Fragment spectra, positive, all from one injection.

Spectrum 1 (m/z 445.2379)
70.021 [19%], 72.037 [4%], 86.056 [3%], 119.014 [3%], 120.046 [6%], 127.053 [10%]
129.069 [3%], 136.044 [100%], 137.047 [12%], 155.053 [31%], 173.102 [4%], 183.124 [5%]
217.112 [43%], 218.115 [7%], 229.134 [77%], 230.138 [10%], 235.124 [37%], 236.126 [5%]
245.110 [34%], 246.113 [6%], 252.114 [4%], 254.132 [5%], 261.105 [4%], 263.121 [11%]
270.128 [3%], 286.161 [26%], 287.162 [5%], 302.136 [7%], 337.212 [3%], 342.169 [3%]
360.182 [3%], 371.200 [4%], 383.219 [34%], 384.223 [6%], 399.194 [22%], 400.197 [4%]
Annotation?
Reads as magnesium adduct ion (MgC17H38N2O8Na+). Observed at 203 s.

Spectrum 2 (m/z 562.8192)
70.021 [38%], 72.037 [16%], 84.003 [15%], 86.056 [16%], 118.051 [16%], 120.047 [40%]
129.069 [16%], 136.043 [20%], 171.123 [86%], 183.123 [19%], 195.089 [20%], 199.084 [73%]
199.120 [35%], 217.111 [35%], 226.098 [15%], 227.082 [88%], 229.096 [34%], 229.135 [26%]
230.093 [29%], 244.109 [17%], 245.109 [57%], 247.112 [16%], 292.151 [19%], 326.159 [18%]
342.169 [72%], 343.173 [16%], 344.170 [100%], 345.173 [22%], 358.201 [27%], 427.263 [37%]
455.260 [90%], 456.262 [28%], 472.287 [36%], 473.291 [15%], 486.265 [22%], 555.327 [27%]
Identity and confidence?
Low-mass fragments fit 129.069 C10H9+. No formula scored well. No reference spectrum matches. Observed at 203 s.

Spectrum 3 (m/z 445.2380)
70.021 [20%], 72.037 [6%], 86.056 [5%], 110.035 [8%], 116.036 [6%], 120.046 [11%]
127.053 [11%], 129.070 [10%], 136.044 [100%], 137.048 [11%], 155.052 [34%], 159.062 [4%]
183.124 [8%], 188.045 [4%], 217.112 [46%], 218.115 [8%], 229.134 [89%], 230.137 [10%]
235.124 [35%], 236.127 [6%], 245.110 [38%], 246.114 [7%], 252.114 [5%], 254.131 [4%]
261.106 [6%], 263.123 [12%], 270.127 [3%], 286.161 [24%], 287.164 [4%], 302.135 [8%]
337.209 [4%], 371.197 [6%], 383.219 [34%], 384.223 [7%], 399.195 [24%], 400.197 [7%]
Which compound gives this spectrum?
Reads as magnesium adduct ion (MgC17H38N2O8Na+). Observed at 204 s.

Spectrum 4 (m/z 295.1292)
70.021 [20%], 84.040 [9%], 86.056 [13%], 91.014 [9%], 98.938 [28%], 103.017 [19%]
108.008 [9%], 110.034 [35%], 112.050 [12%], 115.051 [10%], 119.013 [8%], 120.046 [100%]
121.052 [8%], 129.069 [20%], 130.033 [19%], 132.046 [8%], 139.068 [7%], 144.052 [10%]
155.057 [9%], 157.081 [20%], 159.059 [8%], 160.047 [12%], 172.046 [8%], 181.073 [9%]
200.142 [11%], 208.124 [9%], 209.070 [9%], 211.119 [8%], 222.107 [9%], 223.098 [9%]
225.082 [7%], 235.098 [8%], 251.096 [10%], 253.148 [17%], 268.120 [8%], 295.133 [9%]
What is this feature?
Low-mass fragments fit 129.069 C10H9+, 112.050 C4H6N3O+, 110.034 C4H4N3O+. No formula scored well. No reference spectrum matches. Observed at 208 s.

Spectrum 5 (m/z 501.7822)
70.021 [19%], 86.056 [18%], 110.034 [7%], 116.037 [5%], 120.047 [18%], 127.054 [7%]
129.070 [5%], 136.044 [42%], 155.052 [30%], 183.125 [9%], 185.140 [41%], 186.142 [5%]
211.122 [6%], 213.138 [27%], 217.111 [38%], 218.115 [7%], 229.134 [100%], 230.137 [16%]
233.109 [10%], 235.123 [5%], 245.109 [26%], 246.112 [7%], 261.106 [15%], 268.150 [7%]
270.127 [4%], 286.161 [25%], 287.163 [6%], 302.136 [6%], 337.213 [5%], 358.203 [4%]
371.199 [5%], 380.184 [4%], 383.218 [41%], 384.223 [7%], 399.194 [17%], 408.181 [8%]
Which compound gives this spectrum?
Low-mass fragments fit 127.054 C10H7+, 110.034 C4H4N3O+. No formula scored well. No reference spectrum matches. Observed at 209 s.

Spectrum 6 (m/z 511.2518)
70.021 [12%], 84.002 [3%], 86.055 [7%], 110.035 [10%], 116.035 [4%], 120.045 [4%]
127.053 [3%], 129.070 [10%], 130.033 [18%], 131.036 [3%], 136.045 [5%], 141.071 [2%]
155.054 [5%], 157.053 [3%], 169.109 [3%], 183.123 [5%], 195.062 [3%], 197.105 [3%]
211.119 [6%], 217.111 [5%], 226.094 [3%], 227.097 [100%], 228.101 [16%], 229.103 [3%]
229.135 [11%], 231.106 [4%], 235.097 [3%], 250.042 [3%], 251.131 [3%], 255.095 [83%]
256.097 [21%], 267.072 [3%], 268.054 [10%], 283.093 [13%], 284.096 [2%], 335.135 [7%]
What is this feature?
Low-mass fragments fit 129.070 C10H9+, 110.035 C4H4N3O+. No formula scored well. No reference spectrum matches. Observed at 216 s.

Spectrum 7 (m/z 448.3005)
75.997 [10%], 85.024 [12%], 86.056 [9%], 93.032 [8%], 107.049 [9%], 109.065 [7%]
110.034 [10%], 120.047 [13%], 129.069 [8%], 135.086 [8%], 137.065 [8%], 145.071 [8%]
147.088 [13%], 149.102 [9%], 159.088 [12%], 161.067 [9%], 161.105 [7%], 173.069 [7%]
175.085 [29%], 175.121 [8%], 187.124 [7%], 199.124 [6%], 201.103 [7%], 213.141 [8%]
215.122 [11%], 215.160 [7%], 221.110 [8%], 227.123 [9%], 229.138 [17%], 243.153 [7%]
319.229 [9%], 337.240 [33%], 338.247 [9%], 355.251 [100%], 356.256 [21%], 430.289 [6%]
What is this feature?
Low-mass fragments fit 129.069 C10H9+, 110.034 C4H4N3O+, 109.065 C7H9O+, 107.049 C7H7O+. No formula scored well. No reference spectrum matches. Observed at 240 s.

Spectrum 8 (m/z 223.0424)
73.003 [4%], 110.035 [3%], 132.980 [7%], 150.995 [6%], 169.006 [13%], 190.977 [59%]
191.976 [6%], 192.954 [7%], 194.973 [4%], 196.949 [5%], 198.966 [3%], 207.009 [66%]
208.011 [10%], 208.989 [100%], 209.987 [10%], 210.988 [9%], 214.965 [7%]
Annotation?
Reads as inorganic or metal-containing ion. A better scan would help confirm this. Observed at 240 s.

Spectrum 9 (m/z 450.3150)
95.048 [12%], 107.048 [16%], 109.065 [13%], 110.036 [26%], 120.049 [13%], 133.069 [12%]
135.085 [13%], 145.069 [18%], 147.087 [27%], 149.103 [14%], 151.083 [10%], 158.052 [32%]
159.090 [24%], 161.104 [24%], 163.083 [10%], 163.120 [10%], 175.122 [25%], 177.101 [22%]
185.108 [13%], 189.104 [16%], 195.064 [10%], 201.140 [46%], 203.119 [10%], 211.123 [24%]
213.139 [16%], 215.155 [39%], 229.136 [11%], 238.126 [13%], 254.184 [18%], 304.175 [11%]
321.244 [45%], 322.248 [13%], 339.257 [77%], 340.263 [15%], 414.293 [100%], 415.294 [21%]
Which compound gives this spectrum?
Losses from the precursor: 2 H2O to 414.293. Low-mass fragments fit 109.065 C7H9O+. No formula scored well. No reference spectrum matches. Observed at 250 s.

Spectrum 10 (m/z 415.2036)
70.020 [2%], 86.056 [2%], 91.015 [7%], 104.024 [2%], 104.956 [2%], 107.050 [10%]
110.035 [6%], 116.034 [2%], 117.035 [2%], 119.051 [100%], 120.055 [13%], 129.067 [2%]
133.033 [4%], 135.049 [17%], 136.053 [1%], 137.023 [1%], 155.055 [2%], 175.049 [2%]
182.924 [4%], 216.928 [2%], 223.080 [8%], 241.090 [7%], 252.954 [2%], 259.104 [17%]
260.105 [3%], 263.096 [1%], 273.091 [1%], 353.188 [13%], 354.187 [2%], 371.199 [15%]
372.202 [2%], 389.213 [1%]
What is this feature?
Low-mass fragments fit 110.035 C4H4N3O+, 107.050 C7H7O+. No formula scored well. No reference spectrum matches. Observed at 271 s.

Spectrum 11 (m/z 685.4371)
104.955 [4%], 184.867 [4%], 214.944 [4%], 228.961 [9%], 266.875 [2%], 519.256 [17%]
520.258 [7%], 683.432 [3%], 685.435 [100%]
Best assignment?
The ion is C42H63NaO4P+. Another ion of the same compound would help confirm this. Observed at 384 s.

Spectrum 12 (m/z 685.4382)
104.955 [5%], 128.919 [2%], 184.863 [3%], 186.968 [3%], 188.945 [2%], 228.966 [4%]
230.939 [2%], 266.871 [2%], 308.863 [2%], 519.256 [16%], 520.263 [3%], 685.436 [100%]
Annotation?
The ion is C42H63NaO4P+. Another ion of the same compound would help confirm this. Observed at 385 s.

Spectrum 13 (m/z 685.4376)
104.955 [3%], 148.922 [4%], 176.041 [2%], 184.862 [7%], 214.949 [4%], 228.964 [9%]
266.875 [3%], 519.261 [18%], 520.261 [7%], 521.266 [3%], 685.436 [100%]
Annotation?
The ion is C42H63NaO4P+. Another ion of the same compound would help confirm this. Observed at 387 s.

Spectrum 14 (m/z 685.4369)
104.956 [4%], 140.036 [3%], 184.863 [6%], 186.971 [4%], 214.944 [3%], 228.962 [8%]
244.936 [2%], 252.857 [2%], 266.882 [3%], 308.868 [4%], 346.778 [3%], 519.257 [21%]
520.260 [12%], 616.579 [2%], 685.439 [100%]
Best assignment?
The ion is C42H63NaO4P+. Another ion of the same compound would help confirm this. Observed at 389 s.

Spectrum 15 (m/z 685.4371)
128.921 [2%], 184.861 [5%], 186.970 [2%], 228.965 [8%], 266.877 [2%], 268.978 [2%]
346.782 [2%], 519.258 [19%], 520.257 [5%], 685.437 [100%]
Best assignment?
The ion is C42H63NaO4P+. Another ion of the same compound would help confirm this. Observed at 390 s.

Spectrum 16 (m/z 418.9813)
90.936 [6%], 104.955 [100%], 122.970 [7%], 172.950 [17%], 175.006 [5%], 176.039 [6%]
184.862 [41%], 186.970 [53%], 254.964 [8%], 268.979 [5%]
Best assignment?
Reads as inorganic or metal-containing ion. Observed at 390 s.

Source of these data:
Organism: Paenibacillus
MS platform: impact HD
Preparation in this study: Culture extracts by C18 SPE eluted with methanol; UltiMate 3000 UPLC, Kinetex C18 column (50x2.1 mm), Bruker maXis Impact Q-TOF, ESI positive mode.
Medium: BHI
Time: 96 h
Treatment: coffee extract
Material: bacterial culture extract
Study: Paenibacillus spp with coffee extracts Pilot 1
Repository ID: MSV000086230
